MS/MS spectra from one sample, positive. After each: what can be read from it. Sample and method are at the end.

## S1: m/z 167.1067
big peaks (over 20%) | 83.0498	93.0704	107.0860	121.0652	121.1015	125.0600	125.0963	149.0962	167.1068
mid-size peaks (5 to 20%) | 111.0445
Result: Ion C10H15O2+, likely [M+H]+ of C10H14O2; structure open. It comes off at 7 s.
Peak formulas, by exact mass: 167.1068: C10H15O2+ (precursor); 125.0963: C8H13O+; 125.0600: C7H9O2+; 121.0652: C8H9O+; 111.0445: C6H7O2+; 107.0860: C8H11+; 93.0704: C7H9+; 83.0498: C5H7O+

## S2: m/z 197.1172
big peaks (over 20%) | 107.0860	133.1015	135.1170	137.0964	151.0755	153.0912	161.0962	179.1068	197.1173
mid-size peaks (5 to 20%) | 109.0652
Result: Likely Loliolide, CC1(C)CC(O)CC2(C)OC(=O)C=C12 or a close isomer (C11H16O3, [M+H]+). Class: Benzofurans. It comes off at 11 s.
Peak formulas, by exact mass: 197.1173: C11H17O3+ (precursor); 179.1068: C11H15O2+; 161.0962: C11H13O+; 153.0912: C9H13O2+; 151.0755: C9H11O2+; 137.0964: C9H13O+; 135.1170: C10H15+; 109.0652: C7H9O+; 107.0860: C8H11+
Structure candidates for C11H16O3 [M+H]+, most likely first: 0.41 Loliolide, CC1(C)CC(O)CC2(C)OC(=O)C=C12; 0.59 something else

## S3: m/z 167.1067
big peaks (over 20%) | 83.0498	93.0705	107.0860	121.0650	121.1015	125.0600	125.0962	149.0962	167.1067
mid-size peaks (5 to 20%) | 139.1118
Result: Ion C10H15O2+, likely [M+H]+ of C10H14O2; structure open. It comes off at 13 s.
Peak formulas, by exact mass: 167.1067: C10H15O2+ (precursor); 139.1118: C9H15O+; 125.0962: C8H13O+; 125.0600: C7H9O2+; 121.0650: C8H9O+; 107.0860: C8H11+; 93.0705: C7H9+; 83.0498: C5H7O+

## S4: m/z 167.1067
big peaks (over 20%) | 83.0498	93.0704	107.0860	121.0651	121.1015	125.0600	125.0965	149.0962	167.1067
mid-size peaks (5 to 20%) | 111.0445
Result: Ion C10H15O2+, likely [M+H]+ of C10H14O2; structure open. It comes off at 18 s.
Peak formulas, by exact mass: 167.1067: C10H15O2+ (precursor); 125.0965: C8H13O+; 125.0600: C7H9O2+; 121.0651: C8H9O+; 111.0445: C6H7O2+; 107.0860: C8H11+; 93.0704: C7H9+; 83.0498: C5H7O+

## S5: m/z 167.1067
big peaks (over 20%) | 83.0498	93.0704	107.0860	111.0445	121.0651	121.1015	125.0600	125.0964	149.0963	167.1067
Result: Ion C10H15O2+, likely [M+H]+ of C10H14O2; structure open. It comes off at 29 s.
Peak formulas, by exact mass: 167.1067: C10H15O2+ (precursor); 125.0964: C8H13O+; 125.0600: C7H9O2+; 121.0651: C8H9O+; 111.0445: C6H7O2+; 107.0860: C8H11+; 93.0704: C7H9+; 83.0498: C5H7O+

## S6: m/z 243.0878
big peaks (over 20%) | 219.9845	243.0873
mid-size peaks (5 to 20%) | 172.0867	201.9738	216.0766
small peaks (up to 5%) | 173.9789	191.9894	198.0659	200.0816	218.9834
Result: Ion formula C12H11N4O2+; adduct and structure open. It comes off at 36 s.

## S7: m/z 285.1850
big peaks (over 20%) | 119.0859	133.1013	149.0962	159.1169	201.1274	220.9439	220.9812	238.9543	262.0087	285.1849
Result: Best ion formula, uncertain: C19H25O2+. It comes off at 36 s.
Peak formulas, by exact mass: 285.1849: C19H25O2+ (precursor); 201.1274: C14H17O+; 159.1169: C12H15+; 119.0859: C9H11+

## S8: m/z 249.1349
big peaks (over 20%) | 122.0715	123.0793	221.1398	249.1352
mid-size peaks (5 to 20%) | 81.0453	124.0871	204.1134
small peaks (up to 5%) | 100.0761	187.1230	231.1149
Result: Ion C12H17N4O2+, likely [M+H]+ of C12H16N4O2; structure open. Class: Diazines. It comes off at 41 s.
Peak formulas, by exact mass: 249.1352: C12H17N4O2+ (precursor); 204.1134: C11H14N3O+; 124.0871: C6H10N3+; 122.0715: C6H8N3+; 100.0761: C5H10NO+; 81.0453: C4H5N2+
Structure candidates for C12H16N4O2 [M+H]+, most likely first: 0.13 CC(=CC=CO)N(C=O)Cc1cnc(C)nc1N (in silico); 0.87 something else

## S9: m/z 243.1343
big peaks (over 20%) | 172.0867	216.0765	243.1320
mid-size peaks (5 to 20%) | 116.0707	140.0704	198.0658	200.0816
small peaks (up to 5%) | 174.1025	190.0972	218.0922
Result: Best ion formula, uncertain: C11H19N2O4+. The call may need more than this one scan. It comes off at 42 s.

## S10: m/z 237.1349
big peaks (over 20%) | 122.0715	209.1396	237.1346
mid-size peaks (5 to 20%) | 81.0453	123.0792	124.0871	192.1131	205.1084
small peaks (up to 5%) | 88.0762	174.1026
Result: Ion C11H17N4O2+, likely [M+H]+ of C11H16N4O2; structure open. Class: Diazines. It comes off at 42 s.
Peak formulas, by exact mass: 237.1346: C11H17N4O2+ (precursor); 209.1396: C10H17N4O+; 205.1084: C10H13N4O+; 192.1131: C10H14N3O+; 124.0871: C6H10N3+; 122.0715: C6H8N3+; 88.0762: C4H10NO+; 81.0453: C4H5N2+
Structure candidates for C11H16N4O2 [M+H]+, most likely first: 0.16 CC(=O)C(C)N(C=O)Cc1cnc(C)nc1N (in silico); 0.04 CC(=CCO)N(C=O)Cc1cnc(C)nc1N (in silico); 0.80 something else

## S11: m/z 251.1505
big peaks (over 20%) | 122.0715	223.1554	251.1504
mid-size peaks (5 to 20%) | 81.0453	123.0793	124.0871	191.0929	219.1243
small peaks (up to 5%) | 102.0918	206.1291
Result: Tentatively CC(=CCCO)N(C=O)Cc1cnc(C)nc1N or a related isomer (C12H18N4O2, [M+H]+). Class: Diazines. It comes off at 43 s.
Peak formulas, by exact mass: 251.1504: C12H19N4O2+ (precursor); 223.1554: C11H19N4O+; 219.1243: C11H15N4O+; 206.1291: C11H16N3O+; 191.0929: C9H11N4O+; 124.0871: C6H10N3+; 122.0715: C6H8N3+; 102.0918: C5H12NO+; 81.0453: C4H5N2+

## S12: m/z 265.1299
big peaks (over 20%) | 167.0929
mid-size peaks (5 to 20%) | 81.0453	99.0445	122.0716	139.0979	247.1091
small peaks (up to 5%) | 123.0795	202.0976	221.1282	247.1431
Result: By mass alone: 167.0929 C7H11N4O+, 139.0979 C6H11N4+, 122.0716 C6H8N3+, 99.0445 C5H7O2+. Ranked ion formulas (unconfirmed): C12H17N4O3+ (74% of fragment height). It comes off at 43 s.

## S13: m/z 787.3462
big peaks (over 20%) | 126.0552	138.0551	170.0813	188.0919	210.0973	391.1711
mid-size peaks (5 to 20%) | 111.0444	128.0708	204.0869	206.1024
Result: By mass alone: 170.0813 C8H12NO3+, 138.0551 C7H8NO2+, 128.0708 C6H10NO2+, 126.0552 C6H8NO2+, 111.0444 C6H7O2+. It comes off at 44 s.

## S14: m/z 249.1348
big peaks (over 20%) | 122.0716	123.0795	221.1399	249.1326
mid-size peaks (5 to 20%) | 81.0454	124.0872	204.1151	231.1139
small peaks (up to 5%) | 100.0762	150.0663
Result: Mass differences fit CO to 221.1399. Ranked ion formulas (unconfirmed): C12H17N4O2+ (69% of fragment height). Under C12H17N4O2+: assigned ions: 150.0663 C7H8N3O+, 124.0872 C6H10N3+, 122.0716 C6H8N3+, 100.0762 C5H10NO+, 81.0454 C4H5N2+. It comes off at 48 s.

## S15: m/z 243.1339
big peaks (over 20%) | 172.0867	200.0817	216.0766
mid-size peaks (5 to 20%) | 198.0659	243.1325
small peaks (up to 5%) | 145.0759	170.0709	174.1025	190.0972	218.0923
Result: Best ion formula, uncertain: C11H19N2O4+. The call may need more than this one scan. It comes off at 48 s.

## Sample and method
Study organism: Bacillariophyta
Instrument: Q Exactive
Preparation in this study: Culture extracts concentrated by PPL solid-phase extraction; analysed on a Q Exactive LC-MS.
Extract: PPL solid-phase extraction
Dataset: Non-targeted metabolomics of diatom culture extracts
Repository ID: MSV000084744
